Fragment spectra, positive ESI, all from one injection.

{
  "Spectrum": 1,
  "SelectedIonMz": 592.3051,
  "peakList": [[83.052, 71], [201.125, 20, "C14H17O+"], [239.141, 19, "C17H19O+"], [249.161, 19, "C19H21+"], [265.154, 21], [267.172, 69, "C19H23O+"], [285.186, 31, "C19H25O2+"], [293.149, 55], [295.167, 78, "C20H23O2+"], [311.162, 28, "C20H23O3+"], [313.181, 64, "C20H25O3+"], [353.172, 56, "C22H25O4+"], [515.267, 100, "C29H39O8+ (loss of C2H7NO2)"], [516.269, 32]]
}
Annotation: Ion formula probably C31H46NO10+. This scan alone may not settle the call. Observed at 364 s.

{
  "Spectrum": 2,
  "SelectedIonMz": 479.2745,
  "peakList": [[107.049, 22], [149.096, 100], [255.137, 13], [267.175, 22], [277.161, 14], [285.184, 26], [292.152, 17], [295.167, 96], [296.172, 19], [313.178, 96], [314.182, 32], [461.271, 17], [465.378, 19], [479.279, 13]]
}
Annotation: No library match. Candidate ion formulas, none certain: C25H39N2O7+ 0.09. Observed at 369 s.

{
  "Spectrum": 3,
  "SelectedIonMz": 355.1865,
  "peakList": [[95.085, 7, "C7H11+"], [109.099, 12], [121.099, 7], [165.089, 17, "C10H13O2+"], [183.100, 100, "C10H15O3+"], [201.114, 10, "C10H17O4+"], [225.123, 9], [243.119, 10, "C19H15+"], [243.124, 13], [267.175, 13, "C19H23O+ (loss of C3H4O3)"], [295.170, 36, "C20H23O2+ (loss of C2H4O2)"], [313.179, 7, "C20H25O3+ (loss of C2H2O)"], [314.185, 9], [355.189, 15, "C22H27O4+ (precursor)"]]
}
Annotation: Ion formula probably C22H27O4+. This scan alone may not settle the call. Observed at 373 s.

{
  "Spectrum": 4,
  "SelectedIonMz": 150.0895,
  "peakList": [[72.034, 4], [79.057, 7], [95.079, 6], [95.101, 5], [96.081, 12, "C6H10N+ (loss of C3H2O)"], [105.070, 8, "C8H9+ (loss of CH3NO)"], [107.071, 5], [107.087, 10, "C8H11+ (loss of HNCO)"], [108.082, 6, "C7H10N+ (loss of C2H2O)"], [122.095, 10, "C8H12N+ (loss of CO)"], [123.078, 4], [130.066, 4], [133.969, 4], [150.091, 100, "C9H12NO+ (precursor)"]]
}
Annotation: Ion formula probably C9H12NO+. This ion alone may not settle the call. Observed at 384 s.

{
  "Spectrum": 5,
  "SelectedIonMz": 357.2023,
  "peakList": [[159.079, 25, "C11H11O+"], [183.103, 20, "C10H15O3+"], [209.131, 19, "C16H17+"], [223.149, 14, "C17H19+"], [251.175, 17], [267.172, 18, "C19H23O+ (loss of C3H6O3)"], [269.188, 21, "C19H25O+ (loss of C3H4O3)"], [279.172, 62, "C20H23O+ (loss of C2H6O3)"], [280.176, 19], [297.183, 100, "C20H25O2+ (loss of C2H4O2)"], [298.188, 14], [315.192, 17, "C20H27O3+ (loss of C2H2O)"], [355.187, 15], [357.203, 20, "C22H29O4+ (precursor)"]]
}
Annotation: Ion formula probably C22H29O4+. Possibly formed in the source. Observed at 389 s.

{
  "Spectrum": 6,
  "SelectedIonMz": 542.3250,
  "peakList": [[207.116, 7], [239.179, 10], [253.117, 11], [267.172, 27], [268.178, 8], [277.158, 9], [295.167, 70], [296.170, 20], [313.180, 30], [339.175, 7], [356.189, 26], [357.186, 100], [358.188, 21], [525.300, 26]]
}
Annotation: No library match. Candidate ion formulas, none certain: C27H48N3O6S+ 0.25; C30H44N3O6+ 0.13. Losses from the precursor: NH3 to 525.300. Observed at 392 s.

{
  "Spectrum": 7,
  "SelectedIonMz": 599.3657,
  "peakList": [[107.049, 9, "C7H7O+"], [123.081, 9, "C8H11O+"], [151.116, 10], [171.081, 9, "C12H11O+"], [225.127, 10, "C16H17O+"], [253.121, 10, "C17H17O2+"], [267.172, 40], [295.170, 100, "C20H23O2+"], [296.170, 12, "C12H26NO7+"], [311.159, 10, "C15H23N2O5+"], [313.180, 17, "C20H25O3+"], [537.246, 38], [538.252, 15], [599.371, 12, "C34H51N2O7+ (precursor)"]]
}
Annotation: Ion formula probably C34H51N2O7+. This ion alone may not settle the call. Observed at 397 s.

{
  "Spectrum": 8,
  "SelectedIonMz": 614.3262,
  "peakList": [[107.049, 8, "C7H7O+"], [149.096, 30, "C10H13O+"], [247.146, 11, "C19H19+"], [265.156, 18, "C19H21O+"], [266.162, 7], [275.141, 10, "C20H19O+"], [283.167, 15, "C19H23O2+"], [293.151, 42, "C20H21O2+"], [294.154, 12], [295.165, 8, "C20H23O2+"], [311.163, 100, "C20H23O3+"], [312.166, 23], [313.174, 6], [353.173, 6, "C22H25O4+"]]
}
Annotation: Ion formula probably C34H48NO9+. This ion alone may not settle the call. Observed at 405 s.

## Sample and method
Source given for the study: eudicotyledons
Instrument: Maxis II q-TOF
Preparation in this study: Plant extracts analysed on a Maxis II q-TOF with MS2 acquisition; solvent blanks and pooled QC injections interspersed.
Study: Various plant parts
